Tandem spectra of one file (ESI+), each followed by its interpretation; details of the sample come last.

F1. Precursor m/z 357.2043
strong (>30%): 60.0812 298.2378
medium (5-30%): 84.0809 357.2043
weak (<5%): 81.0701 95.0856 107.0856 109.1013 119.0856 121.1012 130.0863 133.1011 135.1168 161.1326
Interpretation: Best ion formula, uncertain: C20H30NaO4+. A better scan would help confirm this. Some main peaks are unassigned, so the spectrum may be mixed. RT = 5.5 min

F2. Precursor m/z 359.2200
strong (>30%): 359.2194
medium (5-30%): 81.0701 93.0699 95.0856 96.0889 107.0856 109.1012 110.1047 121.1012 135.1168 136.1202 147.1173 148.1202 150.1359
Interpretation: Best ion formula, uncertain: C20H32NaO4+. A better scan would help confirm this. RT = 5.8 min

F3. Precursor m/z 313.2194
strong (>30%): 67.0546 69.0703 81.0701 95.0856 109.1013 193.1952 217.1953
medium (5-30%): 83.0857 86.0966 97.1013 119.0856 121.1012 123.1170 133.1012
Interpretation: Small ions: 123.1170 C9H15+, 109.1013 C8H13+, 97.1013 C7H13+, 95.0856 C7H11+, 83.0857 C6H11+, 81.0701 C6H9+, 69.0703 C5H9+, 67.0546 C5H7+. RT = 5.8 min

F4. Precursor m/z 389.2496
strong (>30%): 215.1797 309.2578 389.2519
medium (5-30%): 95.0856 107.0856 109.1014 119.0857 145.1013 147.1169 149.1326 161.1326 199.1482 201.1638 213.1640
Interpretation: Small ions: 161.1326 C12H17+, 149.1326 C11H17+, 145.1013 C11H13+, 119.0857 C9H11+, 109.1014 C8H13+, 107.0856 C8H11+, 95.0856 C7H11+. RT = 5.4 min

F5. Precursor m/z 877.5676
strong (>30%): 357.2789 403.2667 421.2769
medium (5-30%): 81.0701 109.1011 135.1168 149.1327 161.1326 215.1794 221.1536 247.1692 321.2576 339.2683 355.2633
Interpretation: Small ions: 161.1326 C12H17+, 149.1327 C11H17+, 109.1011 C8H13+, 81.0701 C6H9+. RT = 5.5 min

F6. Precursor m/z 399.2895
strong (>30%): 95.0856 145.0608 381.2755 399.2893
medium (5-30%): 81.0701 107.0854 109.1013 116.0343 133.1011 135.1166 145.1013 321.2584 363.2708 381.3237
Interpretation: Best ion formula, uncertain: C26H39O3+. This ion alone may not settle the call. RT = 6.0 min

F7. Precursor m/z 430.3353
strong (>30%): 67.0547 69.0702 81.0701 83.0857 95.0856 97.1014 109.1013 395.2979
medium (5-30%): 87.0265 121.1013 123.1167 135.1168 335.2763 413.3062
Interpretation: Precursor loses H2O + NH3 to 395.2979. Formula candidates: C24H48NO3S+ 0.85. If right, neutral C24H47NO3S, [M+H]+. Assuming C24H48NO3S+: assigned ions: 95.0856 C7H11+, 81.0701 C6H9+. RT = 5.9 min

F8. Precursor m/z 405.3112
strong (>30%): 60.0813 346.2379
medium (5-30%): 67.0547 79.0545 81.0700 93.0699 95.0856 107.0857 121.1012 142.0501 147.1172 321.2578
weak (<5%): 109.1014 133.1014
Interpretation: Precursor loses C3H9N to 346.2379. Fragment formulas: 346.2379 C21H32NO3+, 95.0856 C7H11+, 60.0813 C3H10N+. Best ion formula, uncertain: C24H41N2O3+. RT = 5.5 min

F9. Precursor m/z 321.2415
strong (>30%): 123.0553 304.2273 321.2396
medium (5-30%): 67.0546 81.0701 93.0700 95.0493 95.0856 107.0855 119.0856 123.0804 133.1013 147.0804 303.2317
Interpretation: Precursor loses H2O to 303.2317. Small ions: 123.0804 C8H11O+, 119.0856 C9H11+, 107.0855 C8H11+, 95.0856 C7H11+, 95.0493 C6H7O+, 93.0700 C7H9+, 81.0701 C6H9+, 67.0546 C5H7+. RT = 5.8 min

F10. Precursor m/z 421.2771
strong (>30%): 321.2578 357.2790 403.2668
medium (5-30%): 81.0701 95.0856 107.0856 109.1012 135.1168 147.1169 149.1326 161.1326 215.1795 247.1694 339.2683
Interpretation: Precursor loses H2O to 403.2668. Formula candidates: C25H41O3S+ 0.76. Assuming C25H41O3S+: fragment formulas: 403.2668 C25H39O2S+, 357.2790 C24H37O2+, 321.2578 C24H33+. RT = 5.5 min

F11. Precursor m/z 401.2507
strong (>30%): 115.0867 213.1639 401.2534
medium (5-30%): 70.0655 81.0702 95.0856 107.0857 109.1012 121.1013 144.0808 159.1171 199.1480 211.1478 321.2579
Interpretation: Small ions: 159.1171 C12H15+, 144.0808 C10H10N+, 115.0867 C5H11N2O+, 109.1012 C8H13+, 107.0857 C8H11+, 95.0856 C7H11+, 81.0702 C6H9+, 70.0655 C4H8N+. Possible markers: 70.0655 (proline immonium). Formula candidates: C17H33N6O5+ 0.28. RT = 5.8 min

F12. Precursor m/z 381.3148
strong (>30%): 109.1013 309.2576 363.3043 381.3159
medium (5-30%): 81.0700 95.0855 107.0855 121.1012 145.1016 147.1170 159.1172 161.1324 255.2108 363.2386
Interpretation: Precursor loses H2O to 363.3043. Best ion formula, uncertain: C27H41O+. RT = 5.8 min.
Chance of each structure: Secalciferol, C=C1CCC(O)CC1=CC=C1CCCC2(C)C1CCC2C(C)CCC(O)C(C)(C)O as [M+H-2H2O]+ (0.07) | C=C(C)C=CCC(C)C1CCC2C3CC=C4CC(O)CCC4(C)C3=CCC12C as [M+H]+ (0.03) | not listed (0.90)

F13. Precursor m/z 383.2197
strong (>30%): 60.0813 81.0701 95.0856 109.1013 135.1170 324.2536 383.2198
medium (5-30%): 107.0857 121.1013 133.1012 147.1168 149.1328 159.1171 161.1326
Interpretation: Ion C22H32NaO4+, likely [M+Na]+ of C22H32O4; structure open. A better scan would help confirm this. RT = 5.9 min.
Chance of each structure for C22H32O4 [M+Na]+: 11,17-dihydroxy-6-methylpregn-4-ene-3,20-dione, CC(=O)C1(O)CCC2C3CC(C)C4=CC(=O)CCC4(C)C3C(O)CC21C (0.15) | 6-beta-hydroxymedroxyprogesterone, CC(=O)C1(O)CCC2C3CC(C)(O)C4=CC(=O)CCC4(C)C3CCC21C (0.04) | Resocortol, CCC(=O)C1(O)CCC2C3CCC4=CC(=O)CCC4(C)C3C(O)CC21C (0.03) | CC12CC(=O)C3C(CCC4CC(O)CCC43C)C1CCC2C(=O)CC=O (0.03) | not listed (0.75)

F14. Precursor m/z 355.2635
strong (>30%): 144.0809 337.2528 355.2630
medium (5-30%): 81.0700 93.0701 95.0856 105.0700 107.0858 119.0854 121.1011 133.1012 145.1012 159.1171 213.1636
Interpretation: Precursor loses H2O to 337.2528. Fragments: 337.2528 C24H33O+, 159.1171 C12H15+, 81.0700 C6H9+. Ion formula C24H35O2+; adduct and structure open. RT = 5.6 min.
Chance of each structure for C24H38O4 [M+H-2H2O]+: Apocholic acid, CC(CCC(=O)O)C1CCC2=C3CCC4CC(O)CCC4(C)C3CC(O)C21C (0.33) | CC(CCC(=O)O)C1CCC2C3C(O)CC4CCC=CC4(C)C3CC(O)C12C (0.11) | not listed (0.56)

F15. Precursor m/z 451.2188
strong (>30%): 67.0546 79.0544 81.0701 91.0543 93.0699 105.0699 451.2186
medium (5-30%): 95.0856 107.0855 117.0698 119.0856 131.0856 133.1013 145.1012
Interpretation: Small ions: 131.0856 C10H11+, 105.0699 C8H9+, 95.0856 C7H11+, 93.0699 C7H9+, 91.0543 C7H7+, 81.0701 C6H9+, 79.0544 C6H7+, 67.0546 C5H7+. Possible markers: 91.0543 (benzyl or tropylium). Formula candidates: C21H31N4O7+ 0.37; C20H35O11+ 0.24. RT = 5.5 min

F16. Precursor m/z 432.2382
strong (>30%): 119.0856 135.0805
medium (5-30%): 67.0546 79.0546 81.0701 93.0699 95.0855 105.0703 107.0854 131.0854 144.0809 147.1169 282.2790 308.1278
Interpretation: Best ion formula, uncertain: C24H34NO6+. RT = 5.6 min

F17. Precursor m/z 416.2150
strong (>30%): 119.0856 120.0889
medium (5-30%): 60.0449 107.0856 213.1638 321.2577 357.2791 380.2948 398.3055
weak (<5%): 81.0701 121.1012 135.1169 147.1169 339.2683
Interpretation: Best ion formula, uncertain: C24H31O6+. What was isolated is the M+1 isotope of that ion. RT = 5.6 min

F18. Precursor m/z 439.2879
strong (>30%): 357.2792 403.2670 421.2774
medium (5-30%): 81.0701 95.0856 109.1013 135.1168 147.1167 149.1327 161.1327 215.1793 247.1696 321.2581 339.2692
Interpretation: Precursor loses H2O to 421.2774, 2 H2O to 403.2670. Assigned ions: 421.2774 C25H41O3S+, 403.2670 C25H39O2S+, 357.2792 C24H37O2+. Best ion formula, uncertain: C25H43O4S+. RT = 5.4 min

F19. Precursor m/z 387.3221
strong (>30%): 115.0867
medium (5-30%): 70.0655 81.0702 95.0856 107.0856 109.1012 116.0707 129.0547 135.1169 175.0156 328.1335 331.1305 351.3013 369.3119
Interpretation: Fragment formulas: 129.0547 C6H9O3+, 115.0867 C5H11N2O+, 107.0856 C8H11+, 95.0856 C7H11+, 81.0702 C6H9+, 70.0655 C4H8N+. Ion C21H43N2O4+, likely [M+H]+ of C21H42N2O4; structure open. RT = 5.4 min

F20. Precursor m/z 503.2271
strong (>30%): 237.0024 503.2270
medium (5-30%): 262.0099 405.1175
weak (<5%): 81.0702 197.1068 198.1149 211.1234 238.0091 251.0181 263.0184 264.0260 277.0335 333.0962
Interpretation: Best ion formula, uncertain: C27H35O9+. This ion alone may not settle the call. RT = 5.9 min

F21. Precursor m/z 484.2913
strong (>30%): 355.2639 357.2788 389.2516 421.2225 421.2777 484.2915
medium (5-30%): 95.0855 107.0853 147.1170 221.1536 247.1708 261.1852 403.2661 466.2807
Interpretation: Precursor loses H2O to 466.2807. Formula candidates: C26H46NO3S2+ 0.54. If right, neutral C26H45NO3S2, [M+H]+. Assuming C26H46NO3S2+: main product ions: 389.2516 C24H37O2S+, 357.2788 C24H37O2+. RT = 5.5 min

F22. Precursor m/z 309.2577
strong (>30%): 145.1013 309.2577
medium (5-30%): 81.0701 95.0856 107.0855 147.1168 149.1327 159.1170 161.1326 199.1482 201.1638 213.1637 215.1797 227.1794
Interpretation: Best ion formula, uncertain: C23H33+. The call may need more than this one scan. RT = 5.5 min

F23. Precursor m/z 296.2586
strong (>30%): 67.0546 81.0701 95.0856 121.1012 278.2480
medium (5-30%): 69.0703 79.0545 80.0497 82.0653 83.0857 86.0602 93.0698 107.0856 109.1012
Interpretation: Precursor loses H2O to 278.2480. Main product ions: 278.2480 C18H32NO+, 95.0856 C7H11+, 81.0701 C6H9+, 67.0546 C5H7+. A weak lead: SPB 18:3;O2, C18H33NO2, [M+H]+. RT = 5.5 min

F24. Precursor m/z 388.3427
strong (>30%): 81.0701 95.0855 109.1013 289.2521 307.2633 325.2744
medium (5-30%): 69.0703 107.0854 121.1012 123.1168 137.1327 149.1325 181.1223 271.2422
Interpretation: Formula candidates: C22H46NO4+ 0.88. Assuming C22H46NO4+: assigned ions: 307.2633 C20H35O2+, 95.0855 C7H11+, 81.0701 C6H9+. RT = 5.7 min

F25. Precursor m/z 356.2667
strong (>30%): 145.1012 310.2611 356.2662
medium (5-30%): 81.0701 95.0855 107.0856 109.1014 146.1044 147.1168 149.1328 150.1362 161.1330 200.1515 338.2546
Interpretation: Precursor loses CH2O2 to 310.2611. Ion formula C24H35O2+; adduct and structure open. What was isolated is the M+1 isotope of that ion. RT = 5.5 min

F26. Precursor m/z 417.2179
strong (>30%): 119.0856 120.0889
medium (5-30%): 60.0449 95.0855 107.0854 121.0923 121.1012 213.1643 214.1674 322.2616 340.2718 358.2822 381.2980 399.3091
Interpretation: Small ions: 119.0856 C9H11+, 107.0854 C8H11+, 95.0855 C7H11+, 60.0449 C2H6NO+. Formula candidates: C26H29N2O3+ 0.11. RT = 5.6 min

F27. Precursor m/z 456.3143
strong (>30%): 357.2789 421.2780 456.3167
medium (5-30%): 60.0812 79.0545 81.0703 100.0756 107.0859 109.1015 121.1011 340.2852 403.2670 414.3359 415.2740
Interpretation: Precursor loses H2O + NH3 to 421.2780. Main product ions: 421.2780 C25H41O3S+, 403.2670 C25H39O2S+, 357.2789 C24H37O2+, 340.2852 C20H38NO3+. Best ion formula, uncertain: C25H46NO4S+. RT = 5.5 min

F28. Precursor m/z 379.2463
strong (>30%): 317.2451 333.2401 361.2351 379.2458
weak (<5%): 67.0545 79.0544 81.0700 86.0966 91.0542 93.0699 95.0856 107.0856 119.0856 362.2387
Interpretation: Precursor loses H2O to 361.2351, CH2O2 to 333.2401. Fragment formulas: 361.2351 C20H34NaO4+, 333.2401 C19H34NaO3+, 317.2451 C19H34NaO2+. Ion C20H36NaO5+, likely [M+Na]+ of C20H36O5; structure open. RT = 5.8 min

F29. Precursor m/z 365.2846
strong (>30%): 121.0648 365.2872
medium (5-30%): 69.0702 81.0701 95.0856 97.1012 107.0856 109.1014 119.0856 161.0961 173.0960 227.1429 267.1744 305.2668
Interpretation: Small ions: 121.0648 C8H9O+, 119.0856 C9H11+, 109.1014 C8H13+, 107.0856 C8H11+, 97.1012 C7H13+, 95.0856 C7H11+, 81.0701 C6H9+, 69.0702 C5H9+. RT = 5.4 min

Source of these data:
Source given for the study: environmental samples
MS platform: Q Exactive
Method: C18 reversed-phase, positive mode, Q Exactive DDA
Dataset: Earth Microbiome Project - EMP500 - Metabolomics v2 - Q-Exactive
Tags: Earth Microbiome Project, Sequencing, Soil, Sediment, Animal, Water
